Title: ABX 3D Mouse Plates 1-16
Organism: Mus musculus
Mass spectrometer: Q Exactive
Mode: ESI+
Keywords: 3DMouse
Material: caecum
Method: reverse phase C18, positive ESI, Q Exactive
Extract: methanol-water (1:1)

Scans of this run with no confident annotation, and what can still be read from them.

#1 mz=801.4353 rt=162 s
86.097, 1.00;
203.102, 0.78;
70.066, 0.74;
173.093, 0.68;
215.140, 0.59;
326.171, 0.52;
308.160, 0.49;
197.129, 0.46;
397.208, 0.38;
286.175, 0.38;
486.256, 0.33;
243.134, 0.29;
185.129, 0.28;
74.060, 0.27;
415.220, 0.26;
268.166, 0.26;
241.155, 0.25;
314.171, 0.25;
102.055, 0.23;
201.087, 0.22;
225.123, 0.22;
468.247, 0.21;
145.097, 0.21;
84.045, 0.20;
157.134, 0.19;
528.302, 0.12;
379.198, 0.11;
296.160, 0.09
Low-mass fragments fit 157.134 C8H17N2O+, 145.097 C6H13N2O2+, 102.055 C4H8NO2+, 86.097 C5H12N+, 84.045 C4H6NO+, 74.060 C3H8NO+, 70.066 C4H8N+. Formula: undetermined. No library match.

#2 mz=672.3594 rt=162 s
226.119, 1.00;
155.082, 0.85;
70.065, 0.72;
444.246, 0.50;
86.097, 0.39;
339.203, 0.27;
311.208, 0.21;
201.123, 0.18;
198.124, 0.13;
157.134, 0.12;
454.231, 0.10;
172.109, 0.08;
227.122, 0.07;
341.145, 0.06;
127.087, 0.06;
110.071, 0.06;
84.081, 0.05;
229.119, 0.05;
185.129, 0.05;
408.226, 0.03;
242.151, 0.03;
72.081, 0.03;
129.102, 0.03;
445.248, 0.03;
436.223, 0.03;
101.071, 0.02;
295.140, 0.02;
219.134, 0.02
Ion formula probably C29H50N7O11+.
Peaks:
70.065: C4H8N+
84.081: C5H10N+
86.097: C5H12N+
110.071: C5H8N3+
127.087: C6H11N2O+
155.082: C7H11N2O2+
157.134: C8H17N2O+
172.109: C7H14N3O2+
185.129: C9H17N2O2+
198.124: C9H16N3O2+
201.123: C9H17N2O3+
226.119: C10H16N3O3+

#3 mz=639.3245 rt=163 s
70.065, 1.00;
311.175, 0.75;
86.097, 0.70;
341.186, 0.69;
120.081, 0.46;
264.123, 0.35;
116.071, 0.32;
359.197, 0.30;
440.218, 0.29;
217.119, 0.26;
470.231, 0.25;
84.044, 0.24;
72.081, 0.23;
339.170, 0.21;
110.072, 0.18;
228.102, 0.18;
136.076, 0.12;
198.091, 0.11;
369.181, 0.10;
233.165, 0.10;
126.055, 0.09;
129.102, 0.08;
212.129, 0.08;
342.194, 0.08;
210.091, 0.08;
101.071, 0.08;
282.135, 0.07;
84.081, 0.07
Likely formula C30H46N4O11 ([M+H]+, ion C30H47N4O11+).
Candidates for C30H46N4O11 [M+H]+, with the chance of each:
CC(C)CC(NC(=O)C(Cc1ccccc1)NCC(=O)C(O)C(O)C(O)CO)C(=O)NC(C(=O)N1CCCC1C(=O)O)C(C)O (in silico): 0.11
not listed: 0.89
Peaks:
70.065: C4H8N+
72.081: C4H10N+
84.044: C4H6NO+
84.081: C5H10N+
86.097: C5H12N+
101.071: C4H9N2O+
110.072: C5H8N3+
116.071: C5H10NO2+
120.081: C8H10N+
126.055: C6H8NO2+
136.076: C8H10NO+
198.091: C13H12NO+
210.091: C14H12NO+
212.129: C11H18NO3+
217.119: C9H17N2O4+
228.102: C14H14NO2+
233.165: C14H21N2O+
264.123: C14H18NO4+
282.135: C14H20NO5+
311.175: C19H23N2O2+
339.170: C20H23N2O3+
341.186: C20H25N2O3+
359.197: C20H27N2O4+
369.181: C21H25N2O4+
470.231: C27H34O7+•

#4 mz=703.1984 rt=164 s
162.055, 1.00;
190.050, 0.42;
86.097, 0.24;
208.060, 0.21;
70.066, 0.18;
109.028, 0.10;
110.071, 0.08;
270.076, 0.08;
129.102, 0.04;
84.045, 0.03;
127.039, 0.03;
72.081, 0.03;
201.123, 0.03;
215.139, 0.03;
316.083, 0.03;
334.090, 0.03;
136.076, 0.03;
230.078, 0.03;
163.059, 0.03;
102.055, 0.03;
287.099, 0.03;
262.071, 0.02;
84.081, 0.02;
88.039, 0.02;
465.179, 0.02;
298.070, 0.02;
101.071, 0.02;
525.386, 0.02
Low-mass fragments fit 110.071 C5H8N3+, 86.097 C5H12N+, 70.066 C4H8N+. Formula: undetermined. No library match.

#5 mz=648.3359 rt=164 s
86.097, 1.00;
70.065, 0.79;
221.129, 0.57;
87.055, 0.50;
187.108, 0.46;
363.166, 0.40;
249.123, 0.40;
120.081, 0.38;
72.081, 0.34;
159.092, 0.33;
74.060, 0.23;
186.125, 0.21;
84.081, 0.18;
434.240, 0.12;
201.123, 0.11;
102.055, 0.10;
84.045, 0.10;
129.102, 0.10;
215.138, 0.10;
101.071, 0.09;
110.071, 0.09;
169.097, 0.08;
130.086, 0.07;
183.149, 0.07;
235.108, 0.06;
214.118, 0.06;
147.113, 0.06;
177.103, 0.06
Low-mass fragments fit 169.097 C8H13N2O2+, 159.092 C10H11N2+, 147.113 C6H15N2O2+, 120.081 C8H10N+, 110.071 C5H8N3+, 102.055 C4H8NO2+, 101.071 C4H9N2O+, 87.055 C3H7N2O+, 86.097 C5H12N+, 84.081 C5H10N+, 84.045 C4H6NO+, 74.060 C3H8NO+, 72.081 C4H10N+, 70.065 C4H8N+. Formula: undetermined. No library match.

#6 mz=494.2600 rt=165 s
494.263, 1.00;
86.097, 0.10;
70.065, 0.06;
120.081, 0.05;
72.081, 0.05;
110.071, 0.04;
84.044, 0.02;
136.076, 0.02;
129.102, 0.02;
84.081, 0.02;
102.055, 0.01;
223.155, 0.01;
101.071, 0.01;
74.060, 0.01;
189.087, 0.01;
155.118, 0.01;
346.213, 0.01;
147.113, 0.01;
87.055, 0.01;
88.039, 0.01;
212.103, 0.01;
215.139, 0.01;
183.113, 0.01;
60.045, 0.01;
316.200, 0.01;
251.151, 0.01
Likely formula C23H35N5O7 ([M+H]+, ion C23H36N5O7+). This scan alone may not settle the call.
Candidates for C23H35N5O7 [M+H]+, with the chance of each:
CCC(C)C(NC(=O)C(N)CO)C(=O)NC(Cc1ccccc1)C(=O)NC(CCC(N)=O)C(=O)O (in silico): 0.06
CC(C)CC(NC(=O)C(N)CO)C(=O)NC(Cc1ccccc1)C(=O)NC(CCC(N)=O)C(=O)O (in silico): 0.04
not listed: 0.90
Peaks:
60.045: C2H6NO+
70.065: C4H8N+
72.081: C4H10N+
74.060: C3H8NO+
84.044: C4H6NO+
84.081: C5H10N+
86.097: C5H12N+
87.055: C3H7N2O+
88.039: C3H6NO2+
101.071: C4H9N2O+
102.055: C4H8NO2+
110.071: C5H8N3+
120.081: C8H10N+
136.076: C8H10NO+
147.113: C6H15N2O2+
155.118: C8H15N2O+
183.113: C9H15N2O2+
189.087: C7H13N2O4+
212.103: C9H14N3O3+
215.139: C10H19N2O3+
251.151: C12H19N4O2+
346.213: C19H28N3O3+
494.263: C23H36N5O7+ precursor

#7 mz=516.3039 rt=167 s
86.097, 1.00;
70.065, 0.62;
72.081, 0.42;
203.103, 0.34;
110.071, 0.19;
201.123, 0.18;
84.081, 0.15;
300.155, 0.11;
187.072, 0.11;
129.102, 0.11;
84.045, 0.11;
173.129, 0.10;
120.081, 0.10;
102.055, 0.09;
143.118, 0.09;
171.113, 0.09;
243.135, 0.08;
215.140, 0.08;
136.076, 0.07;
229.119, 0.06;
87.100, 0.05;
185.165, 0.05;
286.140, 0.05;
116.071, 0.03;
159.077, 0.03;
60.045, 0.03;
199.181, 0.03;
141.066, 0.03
Likely formula C23H41N5O8 ([M+H]+, ion C23H42N5O8+).
Peaks:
70.065: C4H8N+
72.081: C4H10N+
84.045: C4H6NO+
84.081: C5H10N+
86.097: C5H12N+
102.055: C4H8NO2+
110.071: C5H8N3+
120.081: C8H10N+
136.076: C8H10NO+
143.118: C7H15N2O+
171.113: C8H15N2O2+
173.129: C8H17N2O2+
185.165: C10H21N2O+
187.072: C7H11N2O4+
201.123: C9H17N2O3+
203.103: C8H15N2O4+
215.140: C10H19N2O3+
229.119: C10H17N2O4+
243.135: C11H19N2O4+
286.140: C12H20N3O5+
300.155: C13H22N3O5+

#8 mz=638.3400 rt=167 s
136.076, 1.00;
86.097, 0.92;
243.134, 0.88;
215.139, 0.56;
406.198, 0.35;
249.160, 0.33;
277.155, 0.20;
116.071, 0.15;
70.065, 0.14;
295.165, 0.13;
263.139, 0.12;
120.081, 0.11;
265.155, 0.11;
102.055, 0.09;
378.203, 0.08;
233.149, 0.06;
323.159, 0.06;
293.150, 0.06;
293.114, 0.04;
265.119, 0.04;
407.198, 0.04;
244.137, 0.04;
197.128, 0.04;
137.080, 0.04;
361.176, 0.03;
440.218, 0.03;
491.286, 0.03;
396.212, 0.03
Likely formula C30H47N5O10 ([M+H]+, ion C30H48N5O10+).
Peaks:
70.065: C4H8N+
86.097: C5H12N+
102.055: C4H8NO2+
116.071: C5H10NO2+
120.081: C8H10N+
136.076: C8H10NO+
215.139: C10H19N2O3+
233.149: C10H21N2O4+
243.134: C11H19N2O4+
249.160: C14H21N2O2+
263.139: C14H19N2O3+
265.119: C13H17N2O4+
265.155: C14H21N2O3+
277.155: C15H21N2O3+
293.114: C14H17N2O5+
293.150: C15H21N2O4+
295.165: C15H23N2O4+
378.203: C19H28N3O5+
406.198: C20H28N3O6+

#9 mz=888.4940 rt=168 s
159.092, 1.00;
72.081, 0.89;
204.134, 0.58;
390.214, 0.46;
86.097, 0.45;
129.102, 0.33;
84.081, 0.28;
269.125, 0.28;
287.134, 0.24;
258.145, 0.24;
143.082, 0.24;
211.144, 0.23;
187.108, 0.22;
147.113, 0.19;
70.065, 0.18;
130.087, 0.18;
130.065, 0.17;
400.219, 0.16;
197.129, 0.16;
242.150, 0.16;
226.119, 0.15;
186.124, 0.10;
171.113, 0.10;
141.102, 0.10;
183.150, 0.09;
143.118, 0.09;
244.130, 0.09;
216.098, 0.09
Ion formula probably C41H66N11O11+.
Peaks:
70.065: C4H8N+
72.081: C4H10N+
84.081: C5H10N+
86.097: C5H12N+
130.065: C9H8N+
130.087: C6H12NO2+
141.102: C7H13N2O+
143.082: C6H11N2O2+
143.118: C7H15N2O+
147.113: C6H15N2O2+
159.092: C10H11N2+
171.113: C8H15N2O2+
183.150: C10H19N2O+
186.124: C8H16N3O2+
187.108: C8H15N2O3+
197.129: C10H17N2O2+
204.134: C8H18N3O3+
211.144: C11H19N2O2+
226.119: C10H16N3O3+
242.150: C11H20N3O3+
258.145: C11H20N3O4+

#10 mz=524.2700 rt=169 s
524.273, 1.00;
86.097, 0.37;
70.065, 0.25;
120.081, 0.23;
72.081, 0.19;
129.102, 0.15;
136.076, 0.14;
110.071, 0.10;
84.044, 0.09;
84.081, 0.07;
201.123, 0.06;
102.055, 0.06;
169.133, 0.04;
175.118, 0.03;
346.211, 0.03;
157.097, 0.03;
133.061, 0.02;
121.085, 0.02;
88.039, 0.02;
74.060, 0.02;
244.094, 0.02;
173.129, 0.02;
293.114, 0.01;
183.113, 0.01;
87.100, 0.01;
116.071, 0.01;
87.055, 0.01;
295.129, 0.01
Low-mass fragments fit 157.097 C7H13N2O2+, 120.081 C8H10N+, 110.071 C5H8N3+, 102.055 C4H8NO2+, 86.097 C5H12N+, 84.081 C5H10N+, 84.044 C4H6NO+, 72.081 C4H10N+, 70.065 C4H8N+. Formula: undetermined. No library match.

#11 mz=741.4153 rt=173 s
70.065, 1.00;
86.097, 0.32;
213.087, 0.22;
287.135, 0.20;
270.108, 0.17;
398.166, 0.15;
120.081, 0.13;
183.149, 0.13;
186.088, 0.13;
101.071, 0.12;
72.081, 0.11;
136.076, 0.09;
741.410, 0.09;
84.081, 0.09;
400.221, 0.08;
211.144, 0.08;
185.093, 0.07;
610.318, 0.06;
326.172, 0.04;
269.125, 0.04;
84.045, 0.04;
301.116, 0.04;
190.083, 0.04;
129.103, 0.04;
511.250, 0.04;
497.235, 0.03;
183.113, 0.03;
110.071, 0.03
Ion formula probably C33H57N8O11+. This scan alone may not settle the call.
Peaks:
70.065: C4H8N+
72.081: C4H10N+
84.045: C4H6NO+
84.081: C5H10N+
86.097: C5H12N+
101.071: C4H9N2O+
120.081: C8H10N+
136.076: C8H10NO+
183.149: C10H19N2O+
185.093: C8H13N2O3+
211.144: C11H19N2O2+
270.108: C11H16N3O5+
610.318: C27H44N7O9+
741.410: C33H57N8O11+ precursor

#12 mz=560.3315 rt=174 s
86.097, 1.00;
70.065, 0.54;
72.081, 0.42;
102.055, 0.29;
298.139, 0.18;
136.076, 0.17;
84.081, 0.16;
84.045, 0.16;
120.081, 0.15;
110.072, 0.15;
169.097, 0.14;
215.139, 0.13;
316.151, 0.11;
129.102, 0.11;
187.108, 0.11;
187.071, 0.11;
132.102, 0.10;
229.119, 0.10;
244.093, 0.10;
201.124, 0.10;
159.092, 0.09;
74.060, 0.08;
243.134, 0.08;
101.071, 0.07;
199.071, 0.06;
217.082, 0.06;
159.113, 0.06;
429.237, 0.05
Low-mass fragments fit 159.092 C10H11N2+, 132.102 C6H14NO2+, 120.081 C8H10N+, 102.055 C4H8NO2+, 101.071 C4H9N2O+, 86.097 C5H12N+, 84.081 C5H10N+, 84.045 C4H6NO+, 74.060 C3H8NO+, 72.081 C4H10N+, 70.065 C4H8N+. Formula: undetermined. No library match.

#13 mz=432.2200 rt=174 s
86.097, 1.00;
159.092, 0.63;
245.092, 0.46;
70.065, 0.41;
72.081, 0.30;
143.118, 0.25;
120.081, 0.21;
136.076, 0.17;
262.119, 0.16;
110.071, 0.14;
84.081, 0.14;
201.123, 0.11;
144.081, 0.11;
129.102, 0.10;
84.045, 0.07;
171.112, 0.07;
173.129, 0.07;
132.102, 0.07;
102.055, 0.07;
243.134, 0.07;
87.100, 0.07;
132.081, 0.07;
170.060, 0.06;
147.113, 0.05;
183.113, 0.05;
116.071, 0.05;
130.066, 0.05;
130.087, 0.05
Ion formula probably C23H31N2O6+. The selected precursor is its M+1 isotope peak.

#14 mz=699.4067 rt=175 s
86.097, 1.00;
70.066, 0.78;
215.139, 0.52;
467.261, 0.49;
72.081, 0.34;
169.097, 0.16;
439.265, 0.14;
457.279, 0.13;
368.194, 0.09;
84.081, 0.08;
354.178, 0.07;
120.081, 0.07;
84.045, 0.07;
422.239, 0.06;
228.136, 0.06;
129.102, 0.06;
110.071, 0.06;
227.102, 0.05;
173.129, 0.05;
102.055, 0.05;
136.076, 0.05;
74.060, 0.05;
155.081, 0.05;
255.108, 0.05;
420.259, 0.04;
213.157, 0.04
Ion formula probably C36H55N6O8+. This ion alone may not settle the call.
Peaks:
70.066: C4H8N+
72.081: C4H10N+
74.060: C3H8NO+
84.045: C4H6NO+
84.081: C5H10N+
86.097: C5H12N+
102.055: C4H8NO2+
110.071: C5H8N3+
120.081: C8H10N+
136.076: C8H10NO+
155.081: C7H11N2O2+
169.097: C8H13N2O2+
173.129: C8H17N2O2+
215.139: C10H19N2O3+
227.102: C10H15N2O4+
354.178: C15H24N5O5+
368.194: C16H26N5O5+
422.239: C20H32N5O5+
439.265: C20H35N6O5+
467.261: C21H35N6O6+

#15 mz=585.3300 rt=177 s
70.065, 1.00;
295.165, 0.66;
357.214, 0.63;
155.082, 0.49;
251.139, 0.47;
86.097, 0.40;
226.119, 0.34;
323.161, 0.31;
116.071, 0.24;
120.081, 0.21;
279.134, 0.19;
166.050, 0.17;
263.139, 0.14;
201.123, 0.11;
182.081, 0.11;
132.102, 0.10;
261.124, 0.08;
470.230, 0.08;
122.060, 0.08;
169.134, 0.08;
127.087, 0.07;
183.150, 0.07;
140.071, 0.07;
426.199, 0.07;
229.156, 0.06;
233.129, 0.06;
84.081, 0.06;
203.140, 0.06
Low-mass fragments fit 140.071 C7H10NO2+, 132.102 C6H14NO2+, 122.060 C7H8NO+, 120.081 C8H10N+, 116.071 C5H10NO2+, 86.097 C5H12N+, 84.081 C5H10N+, 70.065 C4H8N+. Formula: undetermined. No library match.

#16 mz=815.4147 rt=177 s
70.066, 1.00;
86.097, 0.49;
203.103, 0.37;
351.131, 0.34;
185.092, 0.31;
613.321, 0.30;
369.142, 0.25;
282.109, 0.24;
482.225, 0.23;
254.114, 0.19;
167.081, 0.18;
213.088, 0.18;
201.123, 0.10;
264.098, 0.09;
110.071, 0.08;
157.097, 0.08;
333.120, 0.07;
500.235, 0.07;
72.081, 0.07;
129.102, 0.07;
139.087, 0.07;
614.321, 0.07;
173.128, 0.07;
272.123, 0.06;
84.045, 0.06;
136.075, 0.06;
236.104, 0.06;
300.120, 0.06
Low-mass fragments fit 139.087 C7H11N2O+, 110.071 C5H8N3+, 86.097 C5H12N+, 84.045 C4H6NO+, 72.081 C4H10N+, 70.066 C4H8N+. Formula: undetermined. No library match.

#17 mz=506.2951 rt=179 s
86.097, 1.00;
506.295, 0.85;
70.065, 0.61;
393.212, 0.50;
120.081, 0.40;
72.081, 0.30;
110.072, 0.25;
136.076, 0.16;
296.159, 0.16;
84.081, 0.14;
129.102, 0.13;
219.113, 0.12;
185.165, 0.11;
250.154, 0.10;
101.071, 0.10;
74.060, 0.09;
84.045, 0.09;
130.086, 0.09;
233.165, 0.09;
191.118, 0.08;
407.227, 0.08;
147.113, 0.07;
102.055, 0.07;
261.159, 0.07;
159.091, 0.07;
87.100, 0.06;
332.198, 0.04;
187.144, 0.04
Low-mass fragments fit 159.091 C10H11N2+, 147.113 C6H15N2O2+, 136.076 C8H10NO+, 130.086 C6H12NO2+, 120.081 C8H10N+, 102.055 C4H8NO2+, 101.071 C4H9N2O+, 86.097 C5H12N+, 84.081 C5H10N+, 84.045 C4H6NO+, 74.060 C3H8NO+, 72.081 C4H10N+, 70.065 C4H8N+. Formula: undetermined. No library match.

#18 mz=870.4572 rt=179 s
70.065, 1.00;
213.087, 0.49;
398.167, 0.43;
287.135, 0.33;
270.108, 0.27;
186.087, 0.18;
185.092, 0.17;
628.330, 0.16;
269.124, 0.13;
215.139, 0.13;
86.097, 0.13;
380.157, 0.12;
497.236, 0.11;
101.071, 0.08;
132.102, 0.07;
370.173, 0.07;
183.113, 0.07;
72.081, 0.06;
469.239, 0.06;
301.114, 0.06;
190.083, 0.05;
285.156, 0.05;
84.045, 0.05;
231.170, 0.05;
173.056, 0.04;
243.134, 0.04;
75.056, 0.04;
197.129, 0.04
Likely formula C38H63N9O14 ([M+H]+, ion C38H64N9O14+). Class: Polypeptides.
Peaks:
70.065: C4H8N+
72.081: C4H10N+
75.056: C2H7N2O+
84.045: C4H6NO+
86.097: C5H12N+
101.071: C4H9N2O+
132.102: C6H14NO2+
173.056: C6H9N2O4+
183.113: C9H15N2O2+
185.092: C8H13N2O3+
186.087: C7H12N3O3+
213.087: C9H13N2O4+
215.139: C10H19N2O3+
231.170: C11H23N2O3+
243.134: C11H19N2O4+
270.108: C11H16N3O5+

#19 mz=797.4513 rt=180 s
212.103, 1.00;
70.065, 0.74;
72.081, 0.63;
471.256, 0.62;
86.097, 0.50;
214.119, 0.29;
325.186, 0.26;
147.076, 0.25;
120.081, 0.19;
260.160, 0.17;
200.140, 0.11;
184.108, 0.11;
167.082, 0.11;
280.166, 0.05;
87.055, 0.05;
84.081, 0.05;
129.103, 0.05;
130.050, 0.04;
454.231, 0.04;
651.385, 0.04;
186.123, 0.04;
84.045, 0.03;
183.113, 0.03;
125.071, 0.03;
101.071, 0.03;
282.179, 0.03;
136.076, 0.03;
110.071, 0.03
Likely formula C35H60N10O11 ([M+H]+, ion C35H61N10O11+). Class: Polypeptides.
Peaks:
70.065: C4H8N+
72.081: C4H10N+
84.081: C5H10N+
86.097: C5H12N+
87.055: C3H7N2O+
120.081: C8H10N+
130.050: C5H8NO3+
147.076: C5H11N2O3+
167.082: C8H11N2O2+
184.108: C8H14N3O2+
200.140: C9H18N3O2+
212.103: C9H14N3O3+
214.119: C9H16N3O3+
260.160: C11H22N3O4+
280.166: C14H22N3O3+
